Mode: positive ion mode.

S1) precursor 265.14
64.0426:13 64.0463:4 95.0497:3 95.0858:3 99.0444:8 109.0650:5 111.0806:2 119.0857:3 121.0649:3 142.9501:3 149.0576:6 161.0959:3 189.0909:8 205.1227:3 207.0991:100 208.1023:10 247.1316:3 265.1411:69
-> By mass alone: 109.0650 C7H9O+, 99.0444 C5H7O2+. No formula scored well. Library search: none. Eluted at 118 s.

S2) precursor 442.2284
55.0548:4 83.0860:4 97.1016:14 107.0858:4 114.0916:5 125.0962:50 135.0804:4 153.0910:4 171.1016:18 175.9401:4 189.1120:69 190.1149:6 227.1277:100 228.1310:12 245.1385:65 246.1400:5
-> By mass alone: 171.1016 C9H15O3+, 125.0962 C8H13O+, 97.1016 C7H13+. No formula scored well. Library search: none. Eluted at 118 s.

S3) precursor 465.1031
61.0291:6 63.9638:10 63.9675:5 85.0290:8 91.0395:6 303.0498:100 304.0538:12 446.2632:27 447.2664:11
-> By mass alone: 91.0395 C3H7O3+, 85.0290 C4H5O2+. No formula scored well. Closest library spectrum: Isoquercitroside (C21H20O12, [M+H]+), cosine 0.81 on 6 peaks; too weak to name it. Eluted at 116 s.

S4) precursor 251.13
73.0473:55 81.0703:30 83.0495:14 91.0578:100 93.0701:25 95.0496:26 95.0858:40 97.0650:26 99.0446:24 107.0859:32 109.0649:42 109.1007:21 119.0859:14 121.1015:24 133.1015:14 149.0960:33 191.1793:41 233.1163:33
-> By mass alone: 119.0859 C9H11+, 107.0859 C8H11+, 99.0446 C5H7O2+, 97.0650 C6H9O+, 95.0858 C7H11+, 95.0496 C6H7O+, 93.0701 C7H9+, 83.0495 C5H7O+, 81.0703 C6H9+. No formula scored well. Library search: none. Eluted at 123 s.

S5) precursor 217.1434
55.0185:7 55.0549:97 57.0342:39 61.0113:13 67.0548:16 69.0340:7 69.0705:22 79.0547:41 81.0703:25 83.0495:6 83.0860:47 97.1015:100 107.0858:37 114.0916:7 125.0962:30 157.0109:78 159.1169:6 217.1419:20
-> By mass alone: 125.0962 C8H13O+, 97.1015 C7H13+, 83.0860 C6H11+, 83.0495 C5H7O+, 81.0703 C6H9+, 69.0705 C5H9+, 69.0340 C4H5O+, 67.0548 C5H7+. No formula scored well. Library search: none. Eluted at 115 s.

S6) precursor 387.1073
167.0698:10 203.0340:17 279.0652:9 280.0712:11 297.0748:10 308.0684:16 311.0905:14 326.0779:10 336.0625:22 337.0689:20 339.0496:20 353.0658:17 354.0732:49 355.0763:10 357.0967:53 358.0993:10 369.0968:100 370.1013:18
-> No formula scored well. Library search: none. Eluted at 128 s.

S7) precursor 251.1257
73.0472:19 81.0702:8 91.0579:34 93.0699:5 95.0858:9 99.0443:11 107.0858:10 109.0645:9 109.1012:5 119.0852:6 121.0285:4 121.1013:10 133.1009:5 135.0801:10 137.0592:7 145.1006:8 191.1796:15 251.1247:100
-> By mass alone: 109.1012 C8H13+, 109.0645 C7H9O+, 107.0858 C8H11+, 99.0443 C5H7O2+, 95.0858 C7H11+, 93.0699 C7H9+, 81.0702 C6H9+. No formula scored well. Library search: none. Eluted at 119 s.

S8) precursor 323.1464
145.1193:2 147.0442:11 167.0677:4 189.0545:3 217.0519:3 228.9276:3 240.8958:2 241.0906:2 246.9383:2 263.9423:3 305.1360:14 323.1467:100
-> No formula scored well. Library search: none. Eluted at 106 s.

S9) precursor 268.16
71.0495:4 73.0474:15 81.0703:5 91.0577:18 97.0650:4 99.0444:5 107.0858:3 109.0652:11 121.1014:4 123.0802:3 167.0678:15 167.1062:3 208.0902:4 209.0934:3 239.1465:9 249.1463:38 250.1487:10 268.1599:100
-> [M+Na]+ of C13H24O4; a weak lead is Brassylic acid, O=C(O)CCCCCCCCCCCC(=O)O or something close to it. What was isolated is the M+1 isotope of that ion. Eluted at 111 s.

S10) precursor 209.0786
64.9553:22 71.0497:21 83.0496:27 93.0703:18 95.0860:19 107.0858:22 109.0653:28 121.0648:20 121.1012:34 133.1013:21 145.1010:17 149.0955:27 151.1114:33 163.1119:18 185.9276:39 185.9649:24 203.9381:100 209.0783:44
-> By mass alone: 109.0653 C7H9O+, 107.0858 C8H11+, 95.0860 C7H11+, 93.0703 C7H9+, 83.0496 C5H7O+, 71.0497 C4H7O+. No formula scored well. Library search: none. Eluted at 105 s.

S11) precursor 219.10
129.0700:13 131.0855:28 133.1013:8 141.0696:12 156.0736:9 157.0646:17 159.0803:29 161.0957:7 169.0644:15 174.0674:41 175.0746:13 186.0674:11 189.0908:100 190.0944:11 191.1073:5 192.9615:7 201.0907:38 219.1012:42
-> By mass alone: 159.0803 C11H11O+, 157.0646 C11H9O+, 141.0696 C11H9+, 131.0855 C10H11+, 129.0700 C10H9+. No formula scored well. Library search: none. Eluted at 129 s.

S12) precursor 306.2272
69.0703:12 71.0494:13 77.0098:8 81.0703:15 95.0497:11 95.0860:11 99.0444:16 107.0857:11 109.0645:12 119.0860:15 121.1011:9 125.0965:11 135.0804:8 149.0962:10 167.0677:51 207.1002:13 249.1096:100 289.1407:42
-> By mass alone: 119.0860 C9H11+, 99.0444 C5H7O2+, 95.0860 C7H11+, 95.0497 C6H7O+, 81.0703 C6H9+, 71.0494 C4H7O+, 69.0703 C5H9+. No formula scored well. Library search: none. Eluted at 129 s.

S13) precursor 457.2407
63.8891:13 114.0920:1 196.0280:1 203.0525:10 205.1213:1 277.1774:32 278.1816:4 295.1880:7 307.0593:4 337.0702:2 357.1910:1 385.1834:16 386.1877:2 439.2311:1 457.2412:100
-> No formula scored well. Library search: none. Eluted at 132 s.

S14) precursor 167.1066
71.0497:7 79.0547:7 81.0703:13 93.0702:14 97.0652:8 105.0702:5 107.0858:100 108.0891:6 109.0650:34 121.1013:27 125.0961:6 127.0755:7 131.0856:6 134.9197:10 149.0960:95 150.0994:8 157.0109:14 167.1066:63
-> By mass alone: 149.0960 C10H13O+, 127.0755 C7H11O2+, 125.0961 C8H13O+, 109.0650 C7H9O+, 107.0858 C8H11+, 105.0702 C8H9+, 97.0652 C6H9O+, 93.0702 C7H9+, 81.0703 C6H9+, 79.0547 C6H7+, 71.0497 C4H7O+. No formula scored well. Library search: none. Eluted at 124 s.

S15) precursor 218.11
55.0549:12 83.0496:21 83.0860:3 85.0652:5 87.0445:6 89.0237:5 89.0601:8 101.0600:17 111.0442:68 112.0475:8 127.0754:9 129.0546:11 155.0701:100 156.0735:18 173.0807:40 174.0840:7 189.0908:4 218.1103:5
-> [M+H]+ of C10H16O5; best candidate, uncertain: Lactone G (AA-DEG), O=C1CCCCC(=O)OCCOCCO1. What was isolated is the M+1 isotope of that ion. Eluted at 127 s.

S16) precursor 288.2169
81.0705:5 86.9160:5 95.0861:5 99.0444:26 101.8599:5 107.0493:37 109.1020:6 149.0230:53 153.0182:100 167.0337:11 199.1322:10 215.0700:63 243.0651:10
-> By mass alone: 99.0444 C5H7O2+. No formula scored well. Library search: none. Eluted at 119 s.

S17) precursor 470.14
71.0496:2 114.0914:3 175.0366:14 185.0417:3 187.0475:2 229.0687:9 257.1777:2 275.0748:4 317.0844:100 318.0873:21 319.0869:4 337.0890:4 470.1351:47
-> No formula scored well. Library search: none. Eluted at 104 s.

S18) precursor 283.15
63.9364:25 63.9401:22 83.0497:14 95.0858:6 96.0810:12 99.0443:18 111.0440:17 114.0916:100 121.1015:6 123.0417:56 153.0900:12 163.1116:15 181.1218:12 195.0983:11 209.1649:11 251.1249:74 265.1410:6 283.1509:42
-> By mass alone: 114.0916 C6H12NO+, 99.0443 C5H7O2+, 95.0858 C7H11+, 83.0497 C5H7O+. No formula scored well. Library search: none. Eluted at 130 s.

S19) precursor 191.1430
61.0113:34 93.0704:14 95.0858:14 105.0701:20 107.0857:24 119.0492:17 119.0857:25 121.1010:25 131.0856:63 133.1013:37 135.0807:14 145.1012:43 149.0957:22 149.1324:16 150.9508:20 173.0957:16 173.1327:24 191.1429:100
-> By mass alone: 173.1327 C13H17+, 149.1324 C11H17+, 135.0807 C9H11O+, 131.0856 C10H11+, 119.0857 C9H11+, 107.0857 C8H11+, 105.0701 C8H9+, 95.0858 C7H11+, 93.0704 C7H9+. No formula scored well. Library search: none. Eluted at 108 s.

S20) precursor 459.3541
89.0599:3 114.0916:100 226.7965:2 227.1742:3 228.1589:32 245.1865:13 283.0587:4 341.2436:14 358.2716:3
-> By mass alone: 114.0916 C6H12NO+. No formula scored well. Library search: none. Eluted at 128 s.

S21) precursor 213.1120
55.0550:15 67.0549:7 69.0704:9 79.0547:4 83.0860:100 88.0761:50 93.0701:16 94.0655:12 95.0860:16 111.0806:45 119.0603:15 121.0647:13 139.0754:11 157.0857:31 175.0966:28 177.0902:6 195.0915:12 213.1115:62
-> By mass alone: 157.0857 C8H13O3+, 121.0647 C8H9O+, 119.0603 C7H7N2+, 111.0806 C7H11O+, 95.0860 C7H11+, 94.0655 C6H8N+, 93.0701 C7H9+, 88.0761 C4H10NO+, 83.0860 C6H11+, 69.0704 C5H9+. No formula scored well. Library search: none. Eluted at 111 s.

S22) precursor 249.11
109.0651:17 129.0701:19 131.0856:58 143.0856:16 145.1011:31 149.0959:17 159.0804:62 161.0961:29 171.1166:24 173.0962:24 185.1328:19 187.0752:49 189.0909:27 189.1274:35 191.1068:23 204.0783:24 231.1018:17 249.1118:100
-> By mass alone: 171.1166 C13H15+, 149.0959 C10H13O+, 109.0651 C7H9O+. No formula scored well. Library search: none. Eluted at 121 s.

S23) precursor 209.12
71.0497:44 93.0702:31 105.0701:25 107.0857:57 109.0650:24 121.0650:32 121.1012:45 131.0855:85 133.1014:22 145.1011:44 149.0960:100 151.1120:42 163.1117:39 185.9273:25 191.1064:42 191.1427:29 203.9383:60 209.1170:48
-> No formula scored well. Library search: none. Eluted at 108 s.

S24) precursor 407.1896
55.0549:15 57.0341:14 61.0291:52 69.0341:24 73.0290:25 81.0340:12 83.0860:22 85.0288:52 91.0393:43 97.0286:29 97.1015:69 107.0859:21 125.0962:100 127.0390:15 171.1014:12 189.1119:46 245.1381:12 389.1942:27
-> By mass alone: 171.1014 C9H15O3+, 127.0390 C6H7O3+, 125.0962 C8H13O+, 107.0859 C8H11+, 97.1015 C7H13+, 97.0286 C5H5O2+, 91.0393 C3H7O3+, 85.0288 C4H5O2+, 83.0860 C6H11+, 81.0340 C5H5O+, 73.0290 C3H5O2+, 69.0341 C4H5O+. No formula scored well. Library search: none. Eluted at 119 s.

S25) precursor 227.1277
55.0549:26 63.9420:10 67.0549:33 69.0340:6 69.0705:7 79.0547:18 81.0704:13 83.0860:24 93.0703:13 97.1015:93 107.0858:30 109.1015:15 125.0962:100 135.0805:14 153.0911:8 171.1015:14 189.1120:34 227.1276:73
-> By mass alone: 171.1015 C9H15O3+, 135.0805 C9H11O+, 125.0962 C8H13O+, 109.1015 C8H13+, 107.0858 C8H11+, 97.1015 C7H13+, 93.0703 C7H9+, 83.0860 C6H11+, 81.0704 C6H9+, 79.0547 C6H7+, 69.0705 C5H9+, 69.0340 C4H5O+. No formula scored well. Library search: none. Eluted at 118 s.

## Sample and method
Source: Euphorbiaceae
Acquired on: Q-Exactive Plus
Preparation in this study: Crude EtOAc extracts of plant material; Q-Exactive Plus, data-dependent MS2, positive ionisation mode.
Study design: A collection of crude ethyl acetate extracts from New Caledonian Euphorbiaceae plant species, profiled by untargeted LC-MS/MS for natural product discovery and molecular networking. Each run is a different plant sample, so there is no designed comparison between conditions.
Setting: New Caledonia
Extract: ethyl acetate
Material: plant crude extract
Method: Q-Exactive Plus, ddMS2, positive mode
Title: New Caledonian Euphorbiaceae part1
